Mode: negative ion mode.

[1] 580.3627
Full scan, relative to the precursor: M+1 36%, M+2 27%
59.0168 | 6%; 146.9661 | 6%; 224.0705 | 6%;
281.2475 | 100% <C18H33O2->; 282.2523 | 6%; 506.3262 | 96% <C25H49NO7P->;
507.3353 | 9%
Annotation?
A weak lead: LPC 18:1, C26H52NO7P, [M+CH3COO]-. Observed at 2.2 min.

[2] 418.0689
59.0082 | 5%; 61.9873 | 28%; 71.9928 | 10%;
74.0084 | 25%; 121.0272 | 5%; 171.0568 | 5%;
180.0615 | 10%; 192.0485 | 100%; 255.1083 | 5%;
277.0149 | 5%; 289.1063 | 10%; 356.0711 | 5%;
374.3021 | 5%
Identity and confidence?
Formula candidates: C16H15F3N3O5S- (score 0.33, explains 90%). Observed at 2.2 min.

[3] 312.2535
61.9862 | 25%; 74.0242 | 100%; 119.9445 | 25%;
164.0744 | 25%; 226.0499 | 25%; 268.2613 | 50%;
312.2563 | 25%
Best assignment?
Ion formula probably C18H34NO3-. The spectrum may be mixed. Observed at 2.2 min.

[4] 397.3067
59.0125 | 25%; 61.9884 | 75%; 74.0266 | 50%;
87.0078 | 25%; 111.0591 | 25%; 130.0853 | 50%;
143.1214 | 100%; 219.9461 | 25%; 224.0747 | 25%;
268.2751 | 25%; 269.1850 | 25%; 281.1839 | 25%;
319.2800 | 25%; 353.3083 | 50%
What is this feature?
Low-mass fragments fit 87.0078 C3H3O3-, 59.0125 C2H3O2-. The spectrum may be mixed. Observed at 2.2 min.

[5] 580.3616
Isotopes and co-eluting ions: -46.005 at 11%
224.0663 | 5%; 281.2522 | 46%; 506.3263 | 100% <C25H49NO7P->;
507.3227 | 5%
Best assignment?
Ion formula probably C28H55NO9P-. Class: Glycerophospholipids. Observed at 2.2 min.

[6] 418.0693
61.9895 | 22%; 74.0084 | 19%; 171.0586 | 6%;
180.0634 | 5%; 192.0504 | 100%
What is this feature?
Formula candidates: C16H15F3N3O5S- (score 0.36, explains 83%). Observed at 2.2 min.

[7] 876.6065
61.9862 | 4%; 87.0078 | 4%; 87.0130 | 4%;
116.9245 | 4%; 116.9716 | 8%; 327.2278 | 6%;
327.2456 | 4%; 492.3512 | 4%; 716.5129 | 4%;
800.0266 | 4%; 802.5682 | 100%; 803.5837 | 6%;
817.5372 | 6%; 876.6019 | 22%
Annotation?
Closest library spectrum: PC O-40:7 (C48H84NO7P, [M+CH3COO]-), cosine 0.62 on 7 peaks; too weak to name it. Observed at 2.3 min.

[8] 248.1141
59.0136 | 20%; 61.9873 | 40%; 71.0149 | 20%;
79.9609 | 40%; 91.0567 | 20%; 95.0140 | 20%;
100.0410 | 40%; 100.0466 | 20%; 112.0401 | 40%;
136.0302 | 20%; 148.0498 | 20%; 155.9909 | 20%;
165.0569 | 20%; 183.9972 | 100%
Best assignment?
Low-mass fragments fit 100.0410 C4H6NO2-, 71.0149 C3H3O2-, 59.0136 C2H3O2-. Observed at 2.3 min.

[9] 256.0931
41.9997 | 6% <CNO->; 59.0147 | 6% <C2H3O2->; 61.9940 | 6%;
74.0254 | 11% <C2H4NO2->; 75.0079 | 6% <C2H3O3->; 87.0065 | 6%;
124.0526 | 100% <C5H6N3O->; 166.8634 | 6%; 170.9963 | 17%;
201.8304 | 17%; 201.8484 | 11%; 219.8483 | 6%
Best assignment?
Ion formula probably C10H14N3O5-. The spectrum may be mixed. Observed at 2.3 min.

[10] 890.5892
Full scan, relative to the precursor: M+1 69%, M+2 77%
281.2450 | 8%; 283.2374 | 6%; 327.2249 | 14%;
816.5522 | 100% <C47H79NO8P->; 817.5363 | 11% <C47H78O9P->; 817.5845 | 8%;
890.5848 | 43% <C50H85NO10P- (precursor)>
Annotation?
Likely the lipid PC 40:7 (C48H82NO8P, [M+CH3COO]-). Observed at 2.3 min.

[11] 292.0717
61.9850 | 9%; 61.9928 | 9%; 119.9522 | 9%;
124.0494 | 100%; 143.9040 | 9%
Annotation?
Ion formula probably C10H15ClN3O5-. Another ion of the same compound would help confirm this. Observed at 2.3 min.

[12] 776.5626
253.2197 | 3%; 254.2202 | 2%; 255.2294 | 5%;
283.2492 | 4%; 283.2682 | 3%; 284.2457 | 2%;
301.2144 | 4% <C20H29O2->; 303.2248 | 11%; 327.2300 | 10%;
328.2323 | 4%; 329.2462 | 12% <C22H33O2->; 330.2592 | 3%;
702.5403 | 28%; 776.5529 | 100% <C45H79NO7P- (precursor)>
Best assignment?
Ion formula probably C45H79NO7P-. A better scan would help confirm this. Observed at 2.3 min.

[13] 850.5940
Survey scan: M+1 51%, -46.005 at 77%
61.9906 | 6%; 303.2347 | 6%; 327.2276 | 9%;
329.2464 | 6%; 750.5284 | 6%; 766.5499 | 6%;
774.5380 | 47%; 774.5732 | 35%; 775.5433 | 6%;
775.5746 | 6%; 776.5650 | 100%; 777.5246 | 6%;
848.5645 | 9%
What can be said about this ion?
Composition C48H85NO9P-; not identified further. A better scan would help confirm this. Observed at 2.3 min.

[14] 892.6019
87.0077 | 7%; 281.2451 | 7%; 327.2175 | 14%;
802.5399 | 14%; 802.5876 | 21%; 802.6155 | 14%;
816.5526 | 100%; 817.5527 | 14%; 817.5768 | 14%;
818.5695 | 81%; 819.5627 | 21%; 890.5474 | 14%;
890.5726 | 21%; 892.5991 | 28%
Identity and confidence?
A weak lead: PC 40:7, C48H82NO8P, [M+CH3COO]-. The selected precursor is its M+2 isotope peak. Observed at 2.3 min.

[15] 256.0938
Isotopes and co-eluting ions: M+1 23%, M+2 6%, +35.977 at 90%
61.9851 | 12%; 124.0510 | 100% <C5H6N3O->; 150.0500 | 12%
What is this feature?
Ion C10H14N3O5-, likely [M-H]- of C10H15N3O5; structure open. A better scan would help confirm this. Observed at 2.3 min.

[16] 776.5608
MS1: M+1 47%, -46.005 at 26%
253.2109 | 2%; 283.2446 | 4% <C21H31->; 301.2243 | 3%;
303.2274 | 5%; 327.2251 | 14%; 328.2273 | 4%;
329.2438 | 11%; 356.2673 | 2%; 357.2812 | 2% <C24H37O2->;
466.3302 | 4%; 702.4996 | 3%; 702.5256 | 15%;
726.5333 | 4%; 776.5532 | 100% <C45H79NO7P- (precursor)>
Identity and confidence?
Ion formula probably C45H79NO7P-. A better scan would help confirm this. Observed at 2.3 min.

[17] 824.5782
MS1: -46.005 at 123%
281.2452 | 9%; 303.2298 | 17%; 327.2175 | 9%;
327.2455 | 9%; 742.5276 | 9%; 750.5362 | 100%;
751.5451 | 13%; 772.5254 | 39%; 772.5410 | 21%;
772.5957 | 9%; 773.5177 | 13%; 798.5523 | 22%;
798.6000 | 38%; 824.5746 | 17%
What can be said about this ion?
Ion formula probably C46H83NO9P-. Some main peaks are unassigned, so the spectrum may be mixed. Observed at 2.3 min.

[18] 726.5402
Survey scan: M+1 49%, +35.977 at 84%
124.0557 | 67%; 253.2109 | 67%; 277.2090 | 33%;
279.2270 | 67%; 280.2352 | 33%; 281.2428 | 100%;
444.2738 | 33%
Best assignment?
Ion C41H77NO7P-, likely [M-H]- of C41H78NO7P; structure open. Class: Glycerophospholipids. Observed at 2.3 min.

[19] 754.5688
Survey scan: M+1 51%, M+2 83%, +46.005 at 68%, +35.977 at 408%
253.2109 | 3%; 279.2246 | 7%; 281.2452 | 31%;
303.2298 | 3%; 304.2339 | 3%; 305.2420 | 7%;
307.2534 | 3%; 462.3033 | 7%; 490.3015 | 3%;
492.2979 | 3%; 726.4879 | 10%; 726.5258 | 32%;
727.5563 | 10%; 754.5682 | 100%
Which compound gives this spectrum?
Ion formula probably C43H81NO7P-. A better scan would help confirm this. Observed at 2.3 min.

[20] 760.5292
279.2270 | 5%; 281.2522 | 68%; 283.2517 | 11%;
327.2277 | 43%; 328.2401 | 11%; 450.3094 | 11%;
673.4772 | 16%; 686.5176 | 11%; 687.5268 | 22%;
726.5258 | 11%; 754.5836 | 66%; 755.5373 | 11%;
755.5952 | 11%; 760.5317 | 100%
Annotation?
Composition C44H75NO7P-; not identified further. A better scan would help confirm this. Observed at 2.3 min.

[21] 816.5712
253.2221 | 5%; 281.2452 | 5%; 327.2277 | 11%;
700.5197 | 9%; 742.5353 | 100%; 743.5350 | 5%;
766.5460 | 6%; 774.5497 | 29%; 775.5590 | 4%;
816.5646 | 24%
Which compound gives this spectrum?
Ion formula probably C44H81NO10P-. The selected precursor is its M+2 isotope peak. Observed at 2.3 min.

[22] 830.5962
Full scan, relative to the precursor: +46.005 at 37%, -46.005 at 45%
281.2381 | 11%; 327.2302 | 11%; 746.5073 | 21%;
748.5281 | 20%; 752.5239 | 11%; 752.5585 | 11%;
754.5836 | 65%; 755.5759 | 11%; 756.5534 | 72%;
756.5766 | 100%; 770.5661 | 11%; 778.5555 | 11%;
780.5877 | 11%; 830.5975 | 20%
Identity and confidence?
Ion formula probably C45H85NO10P-. Observed at 2.3 min.

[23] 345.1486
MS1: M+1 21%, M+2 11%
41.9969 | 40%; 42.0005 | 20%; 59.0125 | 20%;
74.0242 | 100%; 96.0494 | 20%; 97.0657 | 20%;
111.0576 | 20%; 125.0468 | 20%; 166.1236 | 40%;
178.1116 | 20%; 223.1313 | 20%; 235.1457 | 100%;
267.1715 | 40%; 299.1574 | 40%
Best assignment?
Formula candidates: C15H25N2O5S- (score 0.28, explains 82%). Low-mass fragments fit 111.0576 C5H7N2O-, 74.0242 C2H4NO2-, 59.0125 C2H3O2-. Observed at 2.4 min.

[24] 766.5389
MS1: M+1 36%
255.2362 | 4%; 281.2452 | 4%; 283.2612 | 17%;
283.2777 | 4%; 303.2323 | 54% <C20H31O2->; 304.2387 | 4%;
305.2543 | 5%; 327.2327 | 5%; 716.5237 | 16% <C39H75NO8P->;
717.5171 | 5%; 760.4969 | 9%; 760.5317 | 18%;
760.5667 | 7%; 766.5305 | 100% <C43H77NO8P- (precursor)>
Which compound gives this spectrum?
Ion C43H77NO8P-, likely [M-H]- of C43H78NO8P; structure open. Class: Glycerophospholipids. Observed at 2.4 min.

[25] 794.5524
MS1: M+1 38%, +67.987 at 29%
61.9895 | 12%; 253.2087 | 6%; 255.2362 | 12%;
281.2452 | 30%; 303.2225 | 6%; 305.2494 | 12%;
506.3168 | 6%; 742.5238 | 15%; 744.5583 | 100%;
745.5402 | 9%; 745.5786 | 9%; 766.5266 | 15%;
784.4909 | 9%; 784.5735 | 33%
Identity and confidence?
Ion formula probably C42H82ClNO8P-. Another ion of the same compound would help confirm this. Observed at 2.4 min.

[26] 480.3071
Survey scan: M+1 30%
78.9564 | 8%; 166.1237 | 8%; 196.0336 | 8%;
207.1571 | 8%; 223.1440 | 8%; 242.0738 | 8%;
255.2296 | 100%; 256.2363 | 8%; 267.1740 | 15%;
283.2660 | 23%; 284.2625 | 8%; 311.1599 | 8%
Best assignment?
Ion formula probably C23H47NO7P-. Some main peaks are unassigned, so the spectrum may be mixed. Observed at 2.4 min.

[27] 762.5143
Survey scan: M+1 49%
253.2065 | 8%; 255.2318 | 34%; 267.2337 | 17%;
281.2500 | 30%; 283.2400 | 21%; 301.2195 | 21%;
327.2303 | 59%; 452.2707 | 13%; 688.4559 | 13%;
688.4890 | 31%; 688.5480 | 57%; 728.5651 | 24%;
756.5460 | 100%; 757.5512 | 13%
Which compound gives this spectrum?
Ion formula probably C43H73NO8P-. A better scan would help confirm this. Observed at 2.4 min.

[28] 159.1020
83.0152 | 100% <C4H3O2->; 99.9314 | 100%; 116.9275 | 50%;
130.0613 | 50%; 131.0713 | 100% <C6H11O3->
Best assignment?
Composition C8H15O3-; not identified further. A better scan would help confirm this. The spectrum may be mixed. Observed at 2.4 min.

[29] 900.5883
59.0136 | 17% <C2H3O2->; 141.0195 | 98% <C6H5O4->; 255.2386 | 9%;
279.2200 | 9%; 504.3050 | 9%; 714.5020 | 9% <C39H73NO8P->;
714.5433 | 9%; 730.5045 | 9%; 738.4787 | 9%;
740.5268 | 100%; 788.5225 | 17% <C45H75NO8P->; 814.5065 | 17%;
814.5506 | 17%; 815.5776 | 17% <C45H84O10P->
Annotation?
Ion formula probably C48H87NO12P-. Another ion of the same compound would help confirm this. Observed at 2.4 min.

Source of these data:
Source: Homo sapiens
MS platform: ABI Sciex 6600 TripleTOF
Strain: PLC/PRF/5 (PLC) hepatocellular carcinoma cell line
Genotype: wild type
Material: Cultured cells
This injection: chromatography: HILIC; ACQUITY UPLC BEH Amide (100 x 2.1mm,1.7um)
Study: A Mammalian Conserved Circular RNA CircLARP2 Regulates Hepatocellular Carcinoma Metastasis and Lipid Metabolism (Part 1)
